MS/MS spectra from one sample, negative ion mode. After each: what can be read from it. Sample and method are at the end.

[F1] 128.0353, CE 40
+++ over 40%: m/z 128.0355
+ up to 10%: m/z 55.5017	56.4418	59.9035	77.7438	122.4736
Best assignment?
The ion is C5H6NO3-. A better scan would help confirm this. Observed at 5.0 min.

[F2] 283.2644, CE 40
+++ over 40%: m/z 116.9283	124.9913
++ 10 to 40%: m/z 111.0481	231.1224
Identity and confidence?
Ion formula probably C18H35O2-. Some main peaks are unassigned, so the spectrum may be mixed. Observed at 4.9 min.

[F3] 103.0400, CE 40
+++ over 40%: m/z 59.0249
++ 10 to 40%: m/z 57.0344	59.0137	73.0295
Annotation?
The ion is C4H7O3-. Some main peaks are unassigned, so the spectrum may be mixed. The spectrum may be mixed. Observed at 5.0 min.

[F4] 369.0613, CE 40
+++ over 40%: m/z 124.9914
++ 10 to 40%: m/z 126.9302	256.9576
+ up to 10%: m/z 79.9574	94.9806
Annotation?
Ranked ion formulas (unconfirmed): C11H17N2O10S-, score 0.08. Observed at 4.9 min.

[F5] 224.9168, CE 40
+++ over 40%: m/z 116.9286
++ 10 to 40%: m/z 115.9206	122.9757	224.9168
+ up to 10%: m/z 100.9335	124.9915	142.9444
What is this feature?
Reads as inorganic or metal-containing ion. Confidence 0.80. Observed at 4.9 min.

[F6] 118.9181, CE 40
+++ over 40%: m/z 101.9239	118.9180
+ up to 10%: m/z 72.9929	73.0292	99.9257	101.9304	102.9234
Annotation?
Reads as inorganic or metal-containing ion. Confidence 0.80. The spectrum may be mixed. Observed at 4.9 min.

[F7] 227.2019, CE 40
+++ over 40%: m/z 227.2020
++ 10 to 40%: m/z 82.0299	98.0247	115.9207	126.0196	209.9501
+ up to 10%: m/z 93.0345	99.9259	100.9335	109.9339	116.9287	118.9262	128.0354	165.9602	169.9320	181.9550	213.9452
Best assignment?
C14H27O2-; most likely C14H28O2 as [M-H]-. No structure assigned. Observed at 4.9 min.

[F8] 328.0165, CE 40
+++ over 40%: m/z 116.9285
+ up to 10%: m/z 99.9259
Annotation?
Reads as inorganic or metal-containing ion. Confidence 0.65. Observed at 4.9 min.

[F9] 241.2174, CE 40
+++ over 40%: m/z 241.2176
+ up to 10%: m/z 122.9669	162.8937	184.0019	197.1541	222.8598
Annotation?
C15H29O2-; most likely C15H30O2 as [M-H]-. No structure assigned. Observed at 4.9 min.

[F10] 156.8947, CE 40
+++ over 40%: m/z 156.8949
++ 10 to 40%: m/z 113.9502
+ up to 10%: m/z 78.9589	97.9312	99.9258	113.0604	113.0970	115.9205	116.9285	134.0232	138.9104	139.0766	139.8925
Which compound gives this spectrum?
Reads as inorganic or metal-containing ion. Confidence 0.80. The spectrum may be mixed. Observed at 4.9 min.

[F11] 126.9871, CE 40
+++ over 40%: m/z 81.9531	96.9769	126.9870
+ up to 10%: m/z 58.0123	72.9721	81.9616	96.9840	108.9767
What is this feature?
Reads as inorganic or metal-containing ion. Confidence 0.80. Observed at 4.9 min.

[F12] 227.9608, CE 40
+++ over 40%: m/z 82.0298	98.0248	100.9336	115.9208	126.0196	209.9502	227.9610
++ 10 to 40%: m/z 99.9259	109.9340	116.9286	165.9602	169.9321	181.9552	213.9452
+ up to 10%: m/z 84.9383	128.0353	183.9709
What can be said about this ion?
Reads as inorganic or metal-containing ion. Confidence 0.80. Observed at 4.9 min.

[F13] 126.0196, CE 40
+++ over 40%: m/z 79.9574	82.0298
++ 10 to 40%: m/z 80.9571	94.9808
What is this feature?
Ion formula probably C5H4NO3-. The spectrum may be mixed. Observed at 5.0 min.

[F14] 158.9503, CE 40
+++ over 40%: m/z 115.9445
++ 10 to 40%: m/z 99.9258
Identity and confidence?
Reads as inorganic or metal-containing ion. Confidence 0.80. Observed at 5.0 min.

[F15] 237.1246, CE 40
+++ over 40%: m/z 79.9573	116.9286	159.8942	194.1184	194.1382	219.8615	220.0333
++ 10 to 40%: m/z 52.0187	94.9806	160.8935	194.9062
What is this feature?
C12H17N2O3-; most likely C12H18N2O3 as [M-H]-. No structure assigned. Some main peaks are unassigned, so the spectrum may be mixed. Observed at 4.9 min.

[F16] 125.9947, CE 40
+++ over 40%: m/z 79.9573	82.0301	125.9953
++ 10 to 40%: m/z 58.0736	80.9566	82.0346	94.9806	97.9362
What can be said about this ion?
The ion is C2H5O4S-. What was isolated is the M+1 isotope of that ion. The spectrum may be mixed. Observed at 4.9 min.

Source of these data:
MS platform: Thermo Q Exactive HF-X Orbitrap
Preparation in this study: Serum extracted with 10 volumes ice-cold 80% methanol with 13C6-hippuric acid internal standard; HILIC (SeQuant ZIC-pHILIC) LC-MS on Q Exactive HF-X, full MS with polarity switching; pooled QC with data-dependent MS/MS.
This injection: method: negative ion data-dependent MS/MS; run type: pooled QC; chromatography: HILIC; SeQuant ZIC- pHILIC (150 x 2.1mm,5um); material: Blood (serum)
Data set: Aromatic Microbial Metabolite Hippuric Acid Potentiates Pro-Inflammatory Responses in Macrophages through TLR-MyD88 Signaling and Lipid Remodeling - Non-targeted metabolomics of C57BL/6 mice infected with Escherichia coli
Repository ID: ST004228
